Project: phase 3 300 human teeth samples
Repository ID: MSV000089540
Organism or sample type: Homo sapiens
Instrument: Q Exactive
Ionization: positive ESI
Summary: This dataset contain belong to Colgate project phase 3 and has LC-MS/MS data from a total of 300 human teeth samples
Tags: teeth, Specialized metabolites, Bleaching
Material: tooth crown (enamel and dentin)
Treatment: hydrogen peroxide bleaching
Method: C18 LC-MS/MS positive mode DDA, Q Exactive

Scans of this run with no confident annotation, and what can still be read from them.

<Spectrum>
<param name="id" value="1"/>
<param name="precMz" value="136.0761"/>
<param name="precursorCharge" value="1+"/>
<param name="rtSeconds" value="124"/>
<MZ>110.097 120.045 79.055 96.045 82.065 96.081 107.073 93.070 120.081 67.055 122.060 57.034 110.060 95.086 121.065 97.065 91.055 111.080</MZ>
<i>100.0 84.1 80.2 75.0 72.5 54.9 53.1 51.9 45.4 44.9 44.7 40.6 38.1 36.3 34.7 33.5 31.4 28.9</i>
<annotation>"" "C7H6NO+ loss of CH4" "C6H7+ loss of C2H3NO" "C5H6NO+ loss of C3H4" "C5H8N+ loss of C3H2O" "" "C7H9N+•" "C7H9+ loss of HNCO" "" "C5H7+ loss of C3H3NO" "C7H8NO+ loss of CH2" "C3H5O+ loss of C5H5N" "C6H8NO+ loss of C2H2" "" "" "C6H9O+ loss of C2HN" "C7H7+ loss of CH3NO" ""</annotation>
</Spectrum>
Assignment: The ion is C8H10NO+.

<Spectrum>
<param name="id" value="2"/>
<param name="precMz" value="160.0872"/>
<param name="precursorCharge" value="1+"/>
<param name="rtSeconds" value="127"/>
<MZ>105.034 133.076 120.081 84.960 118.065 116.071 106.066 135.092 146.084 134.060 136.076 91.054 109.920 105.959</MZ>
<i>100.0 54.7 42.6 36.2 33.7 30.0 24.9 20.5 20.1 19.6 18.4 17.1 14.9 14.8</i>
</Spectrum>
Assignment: Likely inorganic or metal-containing ion. This scan alone may not settle the call.

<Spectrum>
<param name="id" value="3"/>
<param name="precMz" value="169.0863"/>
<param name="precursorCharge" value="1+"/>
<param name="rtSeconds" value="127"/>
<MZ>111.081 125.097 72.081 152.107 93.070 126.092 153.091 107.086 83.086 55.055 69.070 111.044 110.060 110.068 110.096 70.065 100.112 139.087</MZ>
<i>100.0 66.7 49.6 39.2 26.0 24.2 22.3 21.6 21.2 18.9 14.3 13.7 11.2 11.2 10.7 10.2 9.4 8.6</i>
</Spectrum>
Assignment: Neutral losses: CO2 to 125.097, C3H2O3 to 83.086. Small ions: 153.091 C9H13O2+, 139.087 C7H11N2O+, 125.097 C8H13O+, 111.081 C7H11O+, 111.044 C6H7O2+, 110.060 C6H8NO+, 107.086 C8H11+, 93.070 C7H9+, 83.086 C6H11+, 69.070 C5H9+, 55.055 C4H7+. No formula scored well. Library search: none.
